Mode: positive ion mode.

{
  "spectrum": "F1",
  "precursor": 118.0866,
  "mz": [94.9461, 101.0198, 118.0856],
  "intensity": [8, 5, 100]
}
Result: Best ion formula, uncertain: C5H12NO2+. A better scan would help confirm this. tR 8.3 min.

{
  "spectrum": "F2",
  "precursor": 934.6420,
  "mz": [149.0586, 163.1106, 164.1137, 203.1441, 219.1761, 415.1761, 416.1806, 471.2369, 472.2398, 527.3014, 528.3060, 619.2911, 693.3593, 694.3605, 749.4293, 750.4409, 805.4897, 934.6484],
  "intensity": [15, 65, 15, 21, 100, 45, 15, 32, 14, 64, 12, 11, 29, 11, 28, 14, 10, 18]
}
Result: Best ion formula, uncertain: C56H88NO10+. Estimated probability 0.88. tR 8.3 min.
Assigned peaks: 934.6484: C56H88NO10+ precursor; 805.4897: C48H69O10+ (C8H19N lost); 749.4293: C44H61O10+ (C12H27N lost); 693.3593: C40H53O10+; 527.3014: C31H43O7+; 471.2369: C27H35O7+; 415.1761: C23H27O7+; 203.1441: C14H19O+; 163.1106: C11H15O+; 149.0586: C9H9O2+

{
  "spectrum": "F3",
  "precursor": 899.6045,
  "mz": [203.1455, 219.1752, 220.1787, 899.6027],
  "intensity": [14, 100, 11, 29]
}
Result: Best ion formula, uncertain: C56H83O9+. Another ion of the same compound would help confirm this. Estimated probability 0.69. tR 8.3 min.
Assigned peaks: 899.6027: C56H83O9+ precursor; 219.1752: C15H23O+

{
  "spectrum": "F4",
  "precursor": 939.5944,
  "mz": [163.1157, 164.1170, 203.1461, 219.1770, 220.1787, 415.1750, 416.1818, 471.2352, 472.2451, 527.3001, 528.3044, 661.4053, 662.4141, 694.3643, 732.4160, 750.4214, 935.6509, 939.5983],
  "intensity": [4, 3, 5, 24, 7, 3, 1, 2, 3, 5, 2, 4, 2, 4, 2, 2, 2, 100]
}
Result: Best ion formula, uncertain: C56H84NaO10+. Another ion of the same compound would help confirm this. tR 8.3 min.

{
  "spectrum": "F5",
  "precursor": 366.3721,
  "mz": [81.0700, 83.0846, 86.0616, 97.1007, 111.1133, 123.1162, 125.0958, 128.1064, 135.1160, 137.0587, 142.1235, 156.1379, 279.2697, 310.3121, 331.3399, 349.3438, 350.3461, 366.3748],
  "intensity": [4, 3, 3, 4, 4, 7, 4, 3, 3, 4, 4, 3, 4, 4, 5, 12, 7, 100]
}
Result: Probably FA 24:1 amide, C24H47NO, as [M+H]+. tR 8.5 min.

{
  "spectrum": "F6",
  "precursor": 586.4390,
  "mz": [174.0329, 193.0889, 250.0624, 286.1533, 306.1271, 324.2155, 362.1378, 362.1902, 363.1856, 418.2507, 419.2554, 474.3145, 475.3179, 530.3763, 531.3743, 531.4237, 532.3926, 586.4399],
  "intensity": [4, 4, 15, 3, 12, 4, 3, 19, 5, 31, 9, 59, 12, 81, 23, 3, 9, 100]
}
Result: C36H61NO3P+; most likely C36H60NO3P as [M+H]+. No structure assigned. Class: Benzene and substituted derivatives. Estimated probability 0.80. tR 9.4 min.
Assigned peaks: 586.4399: C36H61NO3P+ precursor; 532.3926: C32H55NO3P+ (C4H6 lost); 530.3763: C32H53NO3P+ (C4H8 lost); 474.3145: C28H45NO3P+ (C8H16 lost); 418.2507: C24H37NO3P+ (C12H24 lost); 250.0624: C12H13NO3P+
Candidates for C36H60NO3P [M+H]+, with the chance of each: CCCCN(CCCC)P(=O)(Oc1ccc(C(C)(C)C)cc1C(C)(C)C)Oc1ccc(C(C)(C)C)cc1C(C)(C)C (in silico) 0.11; CC(C)(C)c1cc(C(C)(C)C)c(OP(N)(=O)Oc2c(C(C)(C)C)cc(C(C)(C)C)cc2C(C)(C)C)c(C(C)(C)C)c1 (in silico) 0.03; not listed 0.86

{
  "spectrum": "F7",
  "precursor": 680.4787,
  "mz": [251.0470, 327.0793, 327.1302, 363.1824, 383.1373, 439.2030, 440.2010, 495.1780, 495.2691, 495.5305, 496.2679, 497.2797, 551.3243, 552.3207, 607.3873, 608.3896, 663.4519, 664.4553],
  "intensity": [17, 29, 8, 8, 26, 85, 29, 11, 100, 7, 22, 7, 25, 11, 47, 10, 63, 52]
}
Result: The ion is C42H67NO4P+. Class: Organic phosphoric acids and derivatives. Estimated probability 0.94. tR 9.9 min.
Assigned peaks: 663.4519: C42H64O4P+ (NH3 lost); 607.3873: C38H56O4P+ (C4H11N lost); 552.3207: C33H47NO4P+ (C9H20 lost); 551.3243: C34H48O4P+ (C8H19N lost); 497.2797: C30H42O4P+ (C12H25N lost); 440.2010: C25H31NO4P+; 439.2030: C26H32O4P+; 251.0470: C12H12O4P+

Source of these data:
Run details: blank injection
